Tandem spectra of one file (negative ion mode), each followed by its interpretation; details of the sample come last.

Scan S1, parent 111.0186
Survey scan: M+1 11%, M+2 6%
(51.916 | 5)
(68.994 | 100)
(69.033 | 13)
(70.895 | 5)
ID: Likely inorganic or metal-containing ion. A better scan would help confirm this. (p = 0.78). Observed at 3.8 min. CE 35.

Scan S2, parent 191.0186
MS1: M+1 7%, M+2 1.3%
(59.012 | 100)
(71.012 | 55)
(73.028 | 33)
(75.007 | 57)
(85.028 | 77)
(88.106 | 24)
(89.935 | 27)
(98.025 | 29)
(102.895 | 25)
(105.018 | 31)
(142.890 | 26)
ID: Precursor loses C3H2O3 to 105.018. Best ion formula, uncertain: C6H7O7-. A better scan would help confirm this. Observed at 5.3 min. CE 35.

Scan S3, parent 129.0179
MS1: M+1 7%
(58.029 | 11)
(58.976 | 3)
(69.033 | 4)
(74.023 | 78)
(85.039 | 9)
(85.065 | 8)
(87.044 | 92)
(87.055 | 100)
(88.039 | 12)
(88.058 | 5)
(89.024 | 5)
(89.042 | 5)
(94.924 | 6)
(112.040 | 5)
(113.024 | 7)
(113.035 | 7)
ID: Formula: undetermined. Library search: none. Observed at 7.0 min. CE 35.

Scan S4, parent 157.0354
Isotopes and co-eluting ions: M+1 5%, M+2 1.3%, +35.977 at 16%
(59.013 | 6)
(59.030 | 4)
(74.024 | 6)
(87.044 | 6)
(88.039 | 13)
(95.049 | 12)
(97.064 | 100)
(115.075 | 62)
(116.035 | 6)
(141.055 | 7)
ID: Ion formula C4H5N4O3-; adduct and structure open. A better scan would help confirm this. Some main peaks are unassigned, so the spectrum may be mixed. Observed at 7.1 min. CE 35.

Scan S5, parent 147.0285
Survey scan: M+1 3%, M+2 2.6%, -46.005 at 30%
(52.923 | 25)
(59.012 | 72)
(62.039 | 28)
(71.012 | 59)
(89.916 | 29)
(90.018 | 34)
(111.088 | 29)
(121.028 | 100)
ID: Ion formula C5H7O5-; adduct and structure open. A better scan would help confirm this. Some main peaks are unassigned, so the spectrum may be mixed. Observed at 7.2 min. CE 35.

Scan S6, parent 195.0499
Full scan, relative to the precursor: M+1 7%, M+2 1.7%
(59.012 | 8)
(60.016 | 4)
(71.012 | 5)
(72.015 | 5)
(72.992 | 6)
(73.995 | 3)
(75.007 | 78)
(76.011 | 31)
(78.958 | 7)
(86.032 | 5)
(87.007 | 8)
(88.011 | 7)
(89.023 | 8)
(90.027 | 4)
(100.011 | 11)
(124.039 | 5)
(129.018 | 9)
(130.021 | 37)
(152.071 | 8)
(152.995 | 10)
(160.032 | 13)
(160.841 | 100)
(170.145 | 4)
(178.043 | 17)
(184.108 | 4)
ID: Ion formula C6H11O7-; adduct and structure open. Some main peaks are unassigned, so the spectrum may be mixed. Observed at 7.5 min. CE 35.

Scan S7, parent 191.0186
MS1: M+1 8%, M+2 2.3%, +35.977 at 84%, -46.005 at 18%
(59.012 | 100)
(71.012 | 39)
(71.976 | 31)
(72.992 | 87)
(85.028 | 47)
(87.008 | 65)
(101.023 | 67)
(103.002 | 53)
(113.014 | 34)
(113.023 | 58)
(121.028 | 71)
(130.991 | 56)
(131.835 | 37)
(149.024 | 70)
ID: Ion formula C6H7O7-; adduct and structure open. A better scan would help confirm this. Observed at 7.6 min. CE 35.

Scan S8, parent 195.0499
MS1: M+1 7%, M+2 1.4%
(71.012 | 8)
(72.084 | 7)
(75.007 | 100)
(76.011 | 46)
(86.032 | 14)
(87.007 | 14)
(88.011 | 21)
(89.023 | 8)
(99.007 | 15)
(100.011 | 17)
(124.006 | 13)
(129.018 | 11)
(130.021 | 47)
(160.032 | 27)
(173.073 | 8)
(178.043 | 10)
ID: Ion formula C6H11O7-; adduct and structure open. Some main peaks are unassigned, so the spectrum may be mixed. Observed at 7.9 min. CE 35.

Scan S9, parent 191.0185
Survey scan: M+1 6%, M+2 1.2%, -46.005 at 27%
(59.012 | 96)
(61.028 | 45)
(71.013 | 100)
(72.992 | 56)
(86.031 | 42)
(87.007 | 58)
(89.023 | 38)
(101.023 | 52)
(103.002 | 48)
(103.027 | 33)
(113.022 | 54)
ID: Best ion formula, uncertain: C6H7O7-. Observed at 8.0 min. CE 35.

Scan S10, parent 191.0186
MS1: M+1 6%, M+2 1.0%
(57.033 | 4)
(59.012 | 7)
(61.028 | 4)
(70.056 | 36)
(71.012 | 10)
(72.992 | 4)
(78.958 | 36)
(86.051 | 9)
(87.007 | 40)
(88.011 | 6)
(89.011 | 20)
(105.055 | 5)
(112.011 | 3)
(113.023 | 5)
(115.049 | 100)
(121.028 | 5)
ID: Ion formula C6H7O7-; adduct and structure open. A better scan would help confirm this. Some main peaks are unassigned, so the spectrum may be mixed. Observed at 8.7 min. CE 35.

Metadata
Sample origin: Mus musculus
Acquired on: Thermo Q Exactive Orbitrap
Preparation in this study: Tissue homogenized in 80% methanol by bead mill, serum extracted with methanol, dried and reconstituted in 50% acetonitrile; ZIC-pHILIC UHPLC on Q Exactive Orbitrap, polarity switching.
Treatment: 13C-glucose infusion of dam for 3 hours
Time: embryonic day 10
Genotype: wild type dam
Health: normal pregnancy (euglycemic)
Material: fetal brain
Data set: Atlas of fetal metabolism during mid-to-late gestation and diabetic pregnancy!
